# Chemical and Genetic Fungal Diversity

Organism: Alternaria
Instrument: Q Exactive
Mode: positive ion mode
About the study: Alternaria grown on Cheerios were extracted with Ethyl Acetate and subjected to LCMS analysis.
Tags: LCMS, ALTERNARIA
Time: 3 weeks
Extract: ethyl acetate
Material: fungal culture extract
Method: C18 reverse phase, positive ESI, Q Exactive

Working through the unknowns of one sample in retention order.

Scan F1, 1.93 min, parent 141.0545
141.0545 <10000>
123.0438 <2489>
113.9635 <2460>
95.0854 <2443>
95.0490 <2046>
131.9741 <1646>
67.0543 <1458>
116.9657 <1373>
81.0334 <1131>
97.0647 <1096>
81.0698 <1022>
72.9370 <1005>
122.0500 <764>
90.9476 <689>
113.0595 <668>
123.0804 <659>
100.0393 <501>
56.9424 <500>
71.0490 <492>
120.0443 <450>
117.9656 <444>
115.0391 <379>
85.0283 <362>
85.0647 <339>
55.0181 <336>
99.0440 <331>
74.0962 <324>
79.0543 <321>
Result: Composition C7H9O3+; not identified further. A better scan would help confirm this. Estimated probability 0.98.
Fragment ions: 141.0545 = C7H9O3+ precursor; 123.0438 = C7H7O2+ (H2O lost); 115.0391 = C5H7O3+ (C2H2 lost); 113.0595 = C6H9O2+ (CO lost); 99.0440 = C5H7O2+ (C2H2O lost); 97.0647 = C6H9O+ (CO2 lost); 95.0490 = C6H7O+ (CH2O2 lost); 85.0647 = C5H9O+ (C2O2 lost); 85.0283 = C4H5O2+ (C3H4O lost); 81.0334 = C5H5O+ (C2H4O2 lost); 79.0543 = C6H7+ (CH2O3 lost); 71.0490 = C4H7O+ (C3H2O2 lost); 67.0543 = C5H7+ (C2H2O3 lost); 55.0181 = C3H3O+ (C4H6O2 lost)

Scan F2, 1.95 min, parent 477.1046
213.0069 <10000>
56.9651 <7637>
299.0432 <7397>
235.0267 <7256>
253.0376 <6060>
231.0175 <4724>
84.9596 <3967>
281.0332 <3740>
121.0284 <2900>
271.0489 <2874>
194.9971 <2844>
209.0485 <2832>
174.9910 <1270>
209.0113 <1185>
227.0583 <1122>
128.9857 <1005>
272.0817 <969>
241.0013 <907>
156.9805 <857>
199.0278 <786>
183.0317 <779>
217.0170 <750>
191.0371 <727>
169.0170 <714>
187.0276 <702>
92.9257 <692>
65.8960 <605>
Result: Likely metal adduct ion. Estimated probability 0.78.

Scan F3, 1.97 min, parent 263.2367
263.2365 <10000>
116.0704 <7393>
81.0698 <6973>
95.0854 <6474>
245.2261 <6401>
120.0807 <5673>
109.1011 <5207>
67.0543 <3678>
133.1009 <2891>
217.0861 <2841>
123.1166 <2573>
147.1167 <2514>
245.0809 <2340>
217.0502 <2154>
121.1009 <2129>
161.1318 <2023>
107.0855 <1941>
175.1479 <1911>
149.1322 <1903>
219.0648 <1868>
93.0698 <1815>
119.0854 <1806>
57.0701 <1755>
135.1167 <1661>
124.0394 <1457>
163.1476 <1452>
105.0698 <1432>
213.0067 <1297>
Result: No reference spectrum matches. No confident formula. Mass differences fit H2O to 245.2261. By mass alone: 163.1476 C12H19+, 161.1318 C12H17+, 149.1322 C11H17+, 147.1167 C11H15+, 135.1167 C10H15+, 133.1009 C10H13+, 123.1166 C9H15+, 121.1009 C9H13+, 119.0854 C9H11+, 109.1011 C8H13+, 107.0855 C8H11+, 105.0698 C8H9+, 95.0854 C7H11+, 93.0698 C7H9+, 81.0698 C6H9+, 67.0543 C5H7+, 57.0701 C4H9+.

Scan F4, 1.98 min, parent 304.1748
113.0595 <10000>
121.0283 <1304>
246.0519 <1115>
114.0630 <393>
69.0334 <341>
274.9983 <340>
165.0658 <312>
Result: [M+NH4]+ of C14H22O6; a weak lead is C=C(C)C(=O)OCCOCCOCCOC(=O)C(=C)C or something close to it. Estimated probability 0.52.
Structure candidates for C14H22O6 [M+NH4]+, most likely first: C=C(C)C(=O)OCCOCCOCCOC(=O)C(=C)C, p=43%; something else, p=57%
Fragment ions: 121.0283 = C7H5O2+; 113.0595 = C6H9O2+

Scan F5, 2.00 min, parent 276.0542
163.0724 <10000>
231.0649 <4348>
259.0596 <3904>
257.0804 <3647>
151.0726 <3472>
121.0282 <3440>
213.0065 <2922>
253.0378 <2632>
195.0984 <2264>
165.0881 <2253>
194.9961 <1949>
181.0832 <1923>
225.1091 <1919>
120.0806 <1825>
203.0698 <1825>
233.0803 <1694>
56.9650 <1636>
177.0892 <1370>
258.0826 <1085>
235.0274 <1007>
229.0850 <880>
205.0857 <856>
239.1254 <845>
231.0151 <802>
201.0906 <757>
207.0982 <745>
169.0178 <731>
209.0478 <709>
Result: Likely metal adduct ion. Estimated probability 0.65.

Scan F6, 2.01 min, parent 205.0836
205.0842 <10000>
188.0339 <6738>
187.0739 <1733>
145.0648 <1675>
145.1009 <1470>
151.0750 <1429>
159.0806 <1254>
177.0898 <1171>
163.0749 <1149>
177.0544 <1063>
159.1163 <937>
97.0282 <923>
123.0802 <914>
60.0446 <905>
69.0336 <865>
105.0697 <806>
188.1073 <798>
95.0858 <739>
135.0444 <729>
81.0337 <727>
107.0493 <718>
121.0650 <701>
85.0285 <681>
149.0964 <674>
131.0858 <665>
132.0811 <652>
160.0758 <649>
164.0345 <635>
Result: Composition C10H14NaO3+; not identified further. This ion alone may not settle the call.

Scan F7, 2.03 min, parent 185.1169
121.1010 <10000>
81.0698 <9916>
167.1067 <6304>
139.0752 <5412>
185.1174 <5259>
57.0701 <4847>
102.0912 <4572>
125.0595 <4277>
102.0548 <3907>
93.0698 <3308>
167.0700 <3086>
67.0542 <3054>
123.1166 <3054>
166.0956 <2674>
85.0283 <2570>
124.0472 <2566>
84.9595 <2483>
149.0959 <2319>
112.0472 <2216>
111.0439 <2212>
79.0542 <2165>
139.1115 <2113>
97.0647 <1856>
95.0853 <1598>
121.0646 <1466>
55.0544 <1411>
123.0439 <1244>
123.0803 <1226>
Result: Likely formula C10H16O3 ([M+H]+, ion C10H17O3+). Estimated probability 0.89.
Fragment ions: 185.1174 = C10H17O3+ precursor; 167.1067 = C10H15O2+ (H2O lost); 149.0959 = C10H13O+ (2 H2O lost); 139.1115 = C9H15O+ (CH2O2 lost); 139.0752 = C8H11O2+ (C2H6O lost); 125.0595 = C7H9O2+ (C3H8O lost); 123.1166 = C9H15+ (CH2O3 lost); 123.0803 = C8H11O+ (C2H6O2 lost); 123.0439 = C7H7O2+ (C3H10O lost); 121.1010 = C9H13+ (CH2O2 + H2O lost); 121.0646 = C8H9O+ (C2H8O2 lost); 111.0439 = C6H7O2+ (C4H10O lost); 97.0647 = C6H9O+ (C4H8O2 lost); 95.0853 = C7H11+ (C3H6O3 lost); 93.0698 = C7H9+ (C3H8O3 lost); 85.0283 = C4H5O2+; 81.0698 = C6H9+; 79.0542 = C6H7+; 67.0542 = C5H7+; 57.0701 = C4H9+; 55.0544 = C4H7+

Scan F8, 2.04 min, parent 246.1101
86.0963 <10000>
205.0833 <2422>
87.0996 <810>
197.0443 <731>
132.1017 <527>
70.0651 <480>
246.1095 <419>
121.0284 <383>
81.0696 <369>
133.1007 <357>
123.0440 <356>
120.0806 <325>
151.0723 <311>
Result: Tentative composition C12H17NNaO3+. This ion alone may not settle the call. Estimated probability 0.70.
Fragment ions: 246.1095 = C12H17NNaO3+ precursor; 205.0833 = C10H14NaO3+ (C2H3N lost); 132.1017 = C6H14NO2+; 86.0963 = C5H12N+; 70.0651 = C4H8N+

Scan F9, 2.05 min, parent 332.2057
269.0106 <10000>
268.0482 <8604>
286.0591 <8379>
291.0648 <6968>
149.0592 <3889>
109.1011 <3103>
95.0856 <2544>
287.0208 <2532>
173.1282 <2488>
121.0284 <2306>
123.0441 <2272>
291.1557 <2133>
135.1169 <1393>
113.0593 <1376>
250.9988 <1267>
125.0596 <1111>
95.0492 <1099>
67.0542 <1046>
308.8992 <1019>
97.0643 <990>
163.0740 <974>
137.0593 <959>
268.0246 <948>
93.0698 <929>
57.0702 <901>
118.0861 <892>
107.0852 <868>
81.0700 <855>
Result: Tentative composition C16H30NO6+. A better scan would help confirm this. Much of the strong signal is not assigned to this ion.

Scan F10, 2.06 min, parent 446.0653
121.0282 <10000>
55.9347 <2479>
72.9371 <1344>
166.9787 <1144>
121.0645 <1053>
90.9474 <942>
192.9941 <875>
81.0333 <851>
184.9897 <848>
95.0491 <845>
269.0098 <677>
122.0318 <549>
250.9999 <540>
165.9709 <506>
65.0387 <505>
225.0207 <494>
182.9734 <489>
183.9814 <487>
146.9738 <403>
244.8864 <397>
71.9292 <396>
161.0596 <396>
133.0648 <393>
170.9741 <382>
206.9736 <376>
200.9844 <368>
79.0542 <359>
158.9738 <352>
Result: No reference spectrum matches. No confident formula. By mass alone: 121.0645 C8H9O+, 95.0491 C6H7O+, 81.0333 C5H5O+, 65.0387 C5H5+.

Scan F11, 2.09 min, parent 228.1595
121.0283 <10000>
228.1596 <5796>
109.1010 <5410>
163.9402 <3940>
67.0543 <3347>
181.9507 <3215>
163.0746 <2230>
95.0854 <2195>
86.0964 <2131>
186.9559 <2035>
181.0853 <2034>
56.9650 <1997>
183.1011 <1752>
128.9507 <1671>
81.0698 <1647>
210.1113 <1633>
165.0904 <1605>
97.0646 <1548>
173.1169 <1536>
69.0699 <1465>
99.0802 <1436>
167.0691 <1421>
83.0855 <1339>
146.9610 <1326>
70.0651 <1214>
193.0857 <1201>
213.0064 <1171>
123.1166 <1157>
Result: Composition C12H22NO3+; not identified further. A better scan would help confirm this. Estimated probability 0.91.
Fragment ions: 228.1596 = C12H22NO3+ precursor; 183.1011 = C10H15O3+ (C2H7N lost); 173.1169 = C9H17O3+ (C3H5N lost); 165.0904 = C10H13O2+ (C2H9NO lost); 123.1166 = C9H15+; 121.0283 = C7H5O2+; 109.1010 = C8H13+; 99.0802 = C6H11O+; 97.0646 = C6H9O+; 95.0854 = C7H11+; 83.0855 = C6H11+; 81.0698 = C6H9+; 69.0699 = C5H9+; 67.0543 = C5H7+

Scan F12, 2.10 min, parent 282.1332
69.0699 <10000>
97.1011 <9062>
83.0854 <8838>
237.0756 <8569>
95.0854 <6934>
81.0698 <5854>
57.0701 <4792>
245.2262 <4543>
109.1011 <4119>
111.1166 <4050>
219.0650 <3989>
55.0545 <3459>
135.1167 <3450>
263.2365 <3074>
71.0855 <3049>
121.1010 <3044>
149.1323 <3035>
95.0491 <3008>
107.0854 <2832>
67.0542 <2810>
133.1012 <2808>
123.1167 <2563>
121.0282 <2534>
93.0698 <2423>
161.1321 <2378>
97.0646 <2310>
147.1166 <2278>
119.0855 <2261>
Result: Likely formula C14H16O5 ([M+NH4]+, ion C14H20NO5+). Estimated probability 0.81.
Structure candidates for C14H16O5 [M+NH4]+, most likely first: ethyl 4,6-dimethoxy-3-methyl-1-benzofuran-2-carboxylate, CCOC(=O)c1oc2cc(OC)cc(OC)c2c1C, p=12%; CCOC(=O)c1c(C)oc2cc(OCC)c(O)cc12, p=8%; ethyl 5,6-dimethoxy-2-methyl-1-benzofuran-3-carboxylate, CCOC(=O)c1c(C)oc2cc(OC)c(OC)cc12, p=8%; something else, p=72%
Fragment ions: 237.0756 = C12H13O5+ (C2H7N lost); 219.0650 = C12H11O4+ (C2H9NO lost); 161.1321 = C12H17+; 149.1323 = C11H17+; 147.1166 = C11H15+; 135.1167 = C10H15+; 133.1012 = C10H13+; 123.1167 = C9H15+; 121.1010 = C9H13+; 121.0282 = C7H5O2+; 119.0855 = C9H11+; 111.1166 = C8H15+; 109.1011 = C8H13+; 107.0854 = C8H11+; 97.1011 = C7H13+; 97.0646 = C6H9O+; 95.0854 = C7H11+; 95.0491 = C6H7O+; 93.0698 = C7H9+; 83.0854 = C6H11+; 81.0698 = C6H9+; 71.0855 = C5H11+; 69.0699 = C5H9+; 67.0542 = C5H7+; 57.0701 = C4H9+; 55.0545 = C4H7+

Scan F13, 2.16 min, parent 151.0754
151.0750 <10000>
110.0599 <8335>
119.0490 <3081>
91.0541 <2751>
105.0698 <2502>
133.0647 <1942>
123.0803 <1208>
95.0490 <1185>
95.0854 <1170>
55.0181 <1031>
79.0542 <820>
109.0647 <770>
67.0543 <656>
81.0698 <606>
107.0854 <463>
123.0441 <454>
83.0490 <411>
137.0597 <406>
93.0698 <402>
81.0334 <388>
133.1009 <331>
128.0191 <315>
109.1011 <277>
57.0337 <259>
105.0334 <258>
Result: Composition C9H11O2+; not identified further. Estimated probability 0.91.
Structure candidates, most likely first: 2-Methoxy-4-vinylphenol, C=Cc1ccc(O)c(OC)c1 as [M+H]+, p=8%; 4-(1-hydroxyethyl)-2-methoxyphenol, COc1cc(C(C)O)ccc1O as [M+H-H2O]+, p=5%; something else, p=87%
Fragment ions: 151.0750 = C9H11O2+ precursor; 137.0597 = C8H9O2+ (CH2 lost); 133.0647 = C9H9O+ (H2O lost); 123.0803 = C8H11O+ (CO lost); 123.0441 = C7H7O2+ (C2H4 lost); 119.0490 = C8H7O+ (CH4O lost); 109.0647 = C7H9O+ (C2H2O lost); 107.0854 = C8H11+ (CO2 lost); 105.0698 = C8H9+ (CH2O2 lost); 95.0854 = C7H11+ (C2O2 lost); 95.0490 = C6H7O+ (C3H4O lost); 93.0698 = C7H9+ (C2H2O2 lost); 91.0541 = C7H7+ (C2H4O2 lost); 83.0490 = C5H7O+ (C4H4O lost); 81.0698 = C6H9+ (C3H2O2 lost); 81.0334 = C5H5O+ (C4H6O lost); 79.0542 = C6H7+ (C3H4O2 lost); 67.0543 = C5H7+ (C4H4O2 lost); 55.0181 = C3H3O+ (C6H8O lost)

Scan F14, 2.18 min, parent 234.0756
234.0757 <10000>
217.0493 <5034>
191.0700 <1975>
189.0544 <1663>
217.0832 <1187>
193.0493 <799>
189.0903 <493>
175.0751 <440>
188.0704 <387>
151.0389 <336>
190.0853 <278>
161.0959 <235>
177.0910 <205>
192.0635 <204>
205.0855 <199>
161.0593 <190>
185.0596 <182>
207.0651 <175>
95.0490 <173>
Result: Composition C12H12NO4+; not identified further. A better scan would help confirm this. Estimated probability 0.96.
Fragment ions: 234.0757 = C12H12NO4+ precursor; 217.0493 = C12H9O4+ (NH3 lost); 193.0493 = C10H9O4+ (C2H3N lost); 191.0700 = C11H11O3+ (HNCO lost); 190.0853 = C11H12NO2+ (CO2 lost); 189.0544 = C11H9O3+ (CH3NO lost); 188.0704 = C11H10NO2+ (CH2O2 lost); 175.0751 = C11H11O2+ (CHNO2 lost); 151.0389 = C8H7O3+ (C4H5NO lost)

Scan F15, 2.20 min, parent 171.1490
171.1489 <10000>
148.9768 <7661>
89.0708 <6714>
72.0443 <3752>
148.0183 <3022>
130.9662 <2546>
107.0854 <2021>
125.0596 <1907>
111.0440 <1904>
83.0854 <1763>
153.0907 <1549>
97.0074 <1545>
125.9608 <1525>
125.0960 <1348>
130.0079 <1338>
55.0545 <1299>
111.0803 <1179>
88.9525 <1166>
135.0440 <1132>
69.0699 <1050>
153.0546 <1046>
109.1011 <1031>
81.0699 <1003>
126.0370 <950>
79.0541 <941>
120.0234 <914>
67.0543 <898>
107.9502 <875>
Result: Tentative composition C9H19N2O+.

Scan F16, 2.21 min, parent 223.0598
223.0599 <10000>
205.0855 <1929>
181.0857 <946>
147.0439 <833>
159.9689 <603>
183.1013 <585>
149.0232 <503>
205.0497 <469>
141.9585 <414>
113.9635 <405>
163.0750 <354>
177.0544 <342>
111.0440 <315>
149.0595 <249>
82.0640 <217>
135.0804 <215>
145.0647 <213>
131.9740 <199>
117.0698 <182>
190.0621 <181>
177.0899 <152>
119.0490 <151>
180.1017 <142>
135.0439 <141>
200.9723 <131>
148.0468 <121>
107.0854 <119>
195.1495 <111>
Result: Tentative composition C11H11O5+.

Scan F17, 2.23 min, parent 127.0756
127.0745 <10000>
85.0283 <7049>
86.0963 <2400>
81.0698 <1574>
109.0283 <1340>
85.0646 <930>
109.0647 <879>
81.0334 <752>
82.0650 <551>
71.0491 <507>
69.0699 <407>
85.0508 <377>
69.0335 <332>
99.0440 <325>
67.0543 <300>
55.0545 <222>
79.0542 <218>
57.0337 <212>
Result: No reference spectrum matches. No confident formula. Mass differences fit H2O to 109.0647, C2H2O to 85.0646, C3H6 to 85.0283, CH2O2 to 81.0698. By mass alone: 109.0647 C7H9O+, 85.0646 C5H9O+, 85.0283 C4H5O2+, 82.0650 C5H8N+, 81.0698 C6H9+, 81.0334 C5H5O+, 71.0491 C4H7O+, 69.0699 C5H9+.

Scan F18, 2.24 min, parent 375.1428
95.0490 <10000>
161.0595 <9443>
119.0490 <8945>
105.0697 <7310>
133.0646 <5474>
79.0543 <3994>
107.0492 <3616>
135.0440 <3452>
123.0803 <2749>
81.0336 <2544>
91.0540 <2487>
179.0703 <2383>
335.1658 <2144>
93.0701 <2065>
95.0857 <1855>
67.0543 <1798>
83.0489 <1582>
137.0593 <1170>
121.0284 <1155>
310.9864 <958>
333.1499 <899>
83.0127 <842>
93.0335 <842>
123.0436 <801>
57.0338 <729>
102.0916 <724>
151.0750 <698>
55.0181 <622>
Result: Tentative composition C20H23O7+. Estimated probability 0.81.
Fragment ions: 179.0703 = C10H11O3+; 161.0595 = C10H9O2+; 151.0750 = C9H11O2+; 137.0593 = C8H9O2+; 135.0440 = C8H7O2+; 133.0646 = C9H9O+; 123.0803 = C8H11O+; 123.0436 = C7H7O2+; 121.0284 = C7H5O2+; 119.0490 = C8H7O+; 107.0492 = C7H7O+; 105.0697 = C8H9+; 95.0857 = C7H11+; 95.0490 = C6H7O+; 93.0701 = C7H9+; 93.0335 = C6H5O+; 91.0540 = C7H7+; 83.0489 = C5H7O+; 83.0127 = C4H3O2+; 81.0336 = C5H5O+; 79.0543 = C6H7+; 67.0543 = C5H7+; 57.0338 = C3H5O+; 55.0181 = C3H3O+

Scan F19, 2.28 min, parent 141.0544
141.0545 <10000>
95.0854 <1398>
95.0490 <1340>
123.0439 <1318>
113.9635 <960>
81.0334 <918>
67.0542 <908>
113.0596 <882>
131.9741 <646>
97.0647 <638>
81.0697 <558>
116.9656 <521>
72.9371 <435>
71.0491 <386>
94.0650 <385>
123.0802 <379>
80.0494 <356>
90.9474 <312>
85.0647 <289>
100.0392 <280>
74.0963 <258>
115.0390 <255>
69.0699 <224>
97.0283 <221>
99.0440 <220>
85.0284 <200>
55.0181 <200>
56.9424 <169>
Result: Likely formula C7H8O3 ([M+H]+, ion C7H9O3+). Estimated probability 0.74.
Fragment ions: 141.0545 = C7H9O3+ precursor; 123.0439 = C7H7O2+ (H2O lost); 115.0390 = C5H7O3+ (C2H2 lost); 113.0596 = C6H9O2+ (CO lost); 99.0440 = C5H7O2+ (C2H2O lost); 97.0647 = C6H9O+ (CO2 lost); 97.0283 = C5H5O2+ (C2H4O lost); 95.0490 = C6H7O+ (CH2O2 lost); 85.0647 = C5H9O+ (C2O2 lost); 85.0284 = C4H5O2+ (C3H4O lost); 81.0334 = C5H5O+ (C2H4O2 lost); 71.0491 = C4H7O+ (C3H2O2 lost); 69.0699 = C5H9+ (C2O3 lost); 67.0542 = C5H7+ (C2H2O3 lost); 55.0181 = C3H3O+ (C4H6O2 lost)
